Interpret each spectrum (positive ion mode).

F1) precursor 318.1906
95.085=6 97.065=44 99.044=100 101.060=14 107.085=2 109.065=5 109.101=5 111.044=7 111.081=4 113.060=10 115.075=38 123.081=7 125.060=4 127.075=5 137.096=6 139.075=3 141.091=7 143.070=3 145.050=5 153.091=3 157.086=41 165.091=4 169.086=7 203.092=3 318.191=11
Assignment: C15H28NO6+; most likely C15H24O6 as [M+NH4]+. No structure assigned. Confidence 0.88. Elutes at 14 s.
Possible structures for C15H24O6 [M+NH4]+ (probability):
- 0.11 CC=COC1C(C2COC(C)(C)O2)OC2OC(C)(C)OC21
- 0.89 other
Peaks:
- 95.085 C7H11+
- 97.065 C6H9O+
- 99.044 C5H7O2+
- 101.060 C5H9O2+
- 109.065 C7H9O+
- 109.101 C8H13+
- 111.044 C6H7O2+
- 111.081 C7H11O+
- 113.060 C6H9O2+
- 115.075 C6H11O2+
- 123.081 C8H11O+
- 125.060 C7H9O2+
- 127.075 C7H11O2+
- 137.096 C9H13O+
- 141.091 C8H13O2+
- 145.050 C6H9O4+
- 157.086 C8H13O3+
- 165.091 C10H13O2+
- 169.086 C9H13O3+
- 318.191 precursor

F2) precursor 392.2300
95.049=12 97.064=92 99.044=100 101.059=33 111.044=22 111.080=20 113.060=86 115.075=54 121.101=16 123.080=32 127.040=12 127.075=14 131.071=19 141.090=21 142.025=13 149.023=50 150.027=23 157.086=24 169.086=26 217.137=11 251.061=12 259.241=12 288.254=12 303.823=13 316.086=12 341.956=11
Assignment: Fragments with one fitting formula: 157.086 C8H13O3+, 149.023 C8H5O3+, 131.071 C6H11O3+, 127.075 C7H11O2+, 123.080 C8H11O+, 121.101 C9H13+, 115.075 C6H11O2+, 113.060 C6H9O2+, 111.080 C7H11O+, 111.044 C6H7O2+, 101.059 C5H9O2+, 99.044 C5H7O2+, 97.064 C6H9O+. Elutes at 5 s.

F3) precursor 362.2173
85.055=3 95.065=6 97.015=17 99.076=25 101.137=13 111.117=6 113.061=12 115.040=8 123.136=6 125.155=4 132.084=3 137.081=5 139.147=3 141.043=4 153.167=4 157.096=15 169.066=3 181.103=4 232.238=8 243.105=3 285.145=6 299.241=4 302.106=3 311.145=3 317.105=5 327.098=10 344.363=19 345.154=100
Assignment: Composition C17H32NO7+; not identified further. This scan alone may not settle the call. Some main peaks are unassigned, so the spectrum may be mixed. Elutes at 4 s.

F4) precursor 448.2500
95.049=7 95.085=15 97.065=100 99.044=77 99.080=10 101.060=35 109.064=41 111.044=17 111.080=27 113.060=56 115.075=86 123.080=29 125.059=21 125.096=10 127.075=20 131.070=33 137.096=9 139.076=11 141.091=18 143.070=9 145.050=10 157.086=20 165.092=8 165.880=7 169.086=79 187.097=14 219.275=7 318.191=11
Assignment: Fragments with one fitting formula: 169.086 C9H13O3+, 157.086 C8H13O3+, 145.050 C6H9O4+, 143.070 C7H11O3+, 141.091 C8H13O2+, 139.076 C8H11O2+, 137.096 C9H13O+, 131.070 C6H11O3+, 127.075 C7H11O2+, 125.096 C8H13O+, 125.059 C7H9O2+, 123.080 C8H11O+, 115.075 C6H11O2+, 113.060 C6H9O2+, 111.080 C7H11O+, 111.044 C6H7O2+, 109.064 C7H9O+, 101.060 C5H9O2+, 99.044 C5H7O2+, 97.065 C6H9O+, 95.085 C7H11+, 95.049 C6H7O+. Elutes at 6 s.

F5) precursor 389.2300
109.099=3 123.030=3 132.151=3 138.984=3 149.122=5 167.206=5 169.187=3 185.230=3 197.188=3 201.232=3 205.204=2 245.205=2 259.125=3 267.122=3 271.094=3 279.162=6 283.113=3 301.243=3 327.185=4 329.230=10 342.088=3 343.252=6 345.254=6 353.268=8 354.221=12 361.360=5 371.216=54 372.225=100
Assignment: Tentative composition C21H34NaO5+. Elutes at 22 s.

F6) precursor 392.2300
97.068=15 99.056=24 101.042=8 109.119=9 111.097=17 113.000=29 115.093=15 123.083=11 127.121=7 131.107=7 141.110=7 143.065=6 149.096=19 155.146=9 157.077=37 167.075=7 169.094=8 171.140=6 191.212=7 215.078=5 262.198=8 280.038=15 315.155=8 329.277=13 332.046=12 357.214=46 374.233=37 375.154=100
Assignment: Fragments with one fitting formula: 149.096 C10H13O+, 99.056 C4H7N2O+. Elutes at 6 s.

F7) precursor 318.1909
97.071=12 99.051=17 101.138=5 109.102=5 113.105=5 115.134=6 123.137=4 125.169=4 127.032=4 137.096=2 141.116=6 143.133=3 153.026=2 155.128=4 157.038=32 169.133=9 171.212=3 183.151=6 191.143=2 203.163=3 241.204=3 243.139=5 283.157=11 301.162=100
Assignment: Tentative composition C15H28NO6+. This scan alone may not settle the call. Elutes at 26 s.

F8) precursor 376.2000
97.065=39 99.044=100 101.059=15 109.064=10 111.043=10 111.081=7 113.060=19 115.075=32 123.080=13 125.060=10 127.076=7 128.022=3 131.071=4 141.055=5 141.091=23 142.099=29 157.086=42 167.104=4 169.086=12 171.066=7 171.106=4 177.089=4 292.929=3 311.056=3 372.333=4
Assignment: Fragments with one fitting formula: 171.066 C9H7N4+, 169.086 C9H13O3+, 157.086 C8H13O3+, 141.091 C8H13O2+, 127.076 C7H11O2+, 125.060 C7H9O2+, 123.080 C8H11O+, 115.075 C6H11O2+, 113.060 C6H9O2+, 111.081 C7H11O+, 101.059 C5H9O2+, 99.044 C5H7O2+, 97.065 C6H9O+. Elutes at 11 s.

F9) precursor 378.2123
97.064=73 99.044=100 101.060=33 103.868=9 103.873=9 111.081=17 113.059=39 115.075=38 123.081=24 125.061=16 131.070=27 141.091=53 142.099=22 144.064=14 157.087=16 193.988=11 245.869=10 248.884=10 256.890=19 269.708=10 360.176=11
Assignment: Tentative composition C17H32NO8+. The call may need more than this one scan. Confidence 0.72. Elutes at 24 s.
Peaks:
- 97.064 C6H9O+
- 99.044 C5H7O2+
- 101.060 C5H9O2+
- 111.081 C7H11O+
- 113.059 C6H9O2+
- 115.075 C6H11O2+
- 123.081 C8H11O+
- 125.061 C7H9O2+
- 131.070 C6H11O3+
- 141.091 C8H13O2+
- 157.087 C8H13O3+

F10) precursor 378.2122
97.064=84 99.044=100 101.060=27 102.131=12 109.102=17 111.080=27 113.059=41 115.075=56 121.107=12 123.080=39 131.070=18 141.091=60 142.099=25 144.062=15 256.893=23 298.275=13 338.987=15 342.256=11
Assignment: Tentative composition C17H32NO8+. The call may need more than this one scan. Confidence 0.74. Elutes at 13 s.
Peaks:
- 97.064 C6H9O+
- 99.044 C5H7O2+
- 101.060 C5H9O2+
- 109.102 C8H13+
- 111.080 C7H11O+
- 113.059 C6H9O2+
- 115.075 C6H11O2+
- 123.080 C8H11O+
- 131.070 C6H11O3+
- 141.091 C8H13O2+

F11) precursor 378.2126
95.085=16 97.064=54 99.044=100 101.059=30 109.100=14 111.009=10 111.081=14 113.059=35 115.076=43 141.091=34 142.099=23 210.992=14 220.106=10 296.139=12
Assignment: Tentative composition C17H32NO8+. The call may need more than this one scan. Confidence 0.53. Elutes at 2 s.
Peaks:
- 95.085 C7H11+
- 97.064 C6H9O+
- 99.044 C5H7O2+
- 101.059 C5H9O2+
- 109.100 C8H13+
- 111.009 C5H3O3+
- 111.081 C7H11O+
- 113.059 C6H9O2+
- 115.076 C6H11O2+
- 141.091 C8H13O2+

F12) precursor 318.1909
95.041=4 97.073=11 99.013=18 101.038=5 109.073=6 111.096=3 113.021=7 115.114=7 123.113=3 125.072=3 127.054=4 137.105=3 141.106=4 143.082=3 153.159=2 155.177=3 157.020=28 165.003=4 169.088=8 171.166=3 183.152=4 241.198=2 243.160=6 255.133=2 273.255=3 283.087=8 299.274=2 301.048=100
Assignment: Composition C15H28NO6+; not identified further. This scan alone may not settle the call. Some main peaks are unassigned, so the spectrum may be mixed. Elutes at 3 s.

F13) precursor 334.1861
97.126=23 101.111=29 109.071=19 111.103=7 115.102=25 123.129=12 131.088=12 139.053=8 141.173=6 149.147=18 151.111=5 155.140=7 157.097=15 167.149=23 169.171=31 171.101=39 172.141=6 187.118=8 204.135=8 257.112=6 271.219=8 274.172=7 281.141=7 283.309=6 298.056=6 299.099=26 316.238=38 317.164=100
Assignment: Fragments with one fitting formula: 157.097 C7H13N2O2+, 151.111 C10H15O+. Elutes at 2 s.

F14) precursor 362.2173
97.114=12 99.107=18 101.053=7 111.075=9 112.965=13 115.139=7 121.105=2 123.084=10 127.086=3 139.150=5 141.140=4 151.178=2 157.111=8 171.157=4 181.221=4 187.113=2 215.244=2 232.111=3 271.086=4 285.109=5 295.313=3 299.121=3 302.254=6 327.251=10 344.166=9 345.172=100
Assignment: Composition C17H32NO7+; not identified further. This scan alone may not settle the call. Some main peaks are unassigned, so the spectrum may be mixed. Elutes at 15 s.

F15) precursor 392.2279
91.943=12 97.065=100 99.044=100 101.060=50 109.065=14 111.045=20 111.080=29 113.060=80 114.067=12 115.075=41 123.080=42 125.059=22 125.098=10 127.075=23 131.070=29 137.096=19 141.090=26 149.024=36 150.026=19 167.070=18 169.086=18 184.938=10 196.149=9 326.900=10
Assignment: Tentative composition C18H34NO8+. Confidence 0.64. Elutes at 30 s.
Peaks:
- 97.065 C6H9O+
- 99.044 C5H7O2+
- 101.060 C5H9O2+
- 109.065 C7H9O+
- 111.045 C6H7O2+
- 111.080 C7H11O+
- 113.060 C6H9O2+
- 115.075 C6H11O2+
- 123.080 C8H11O+
- 125.059 C7H9O2+
- 127.075 C7H11O2+
- 131.070 C6H11O3+
- 137.096 C9H13O+
- 141.090 C8H13O2+
- 149.024 C8H5O3+
- 167.070 C9H11O3+
- 169.086 C9H13O3+

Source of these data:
Mass spectrometer: LTQ Velos ETD
Study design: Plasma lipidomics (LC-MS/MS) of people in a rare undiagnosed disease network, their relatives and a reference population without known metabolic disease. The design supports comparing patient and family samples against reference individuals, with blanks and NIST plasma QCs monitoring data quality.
Method: LC-MS/MS lipidomics positive mode
Run type: blank
Project: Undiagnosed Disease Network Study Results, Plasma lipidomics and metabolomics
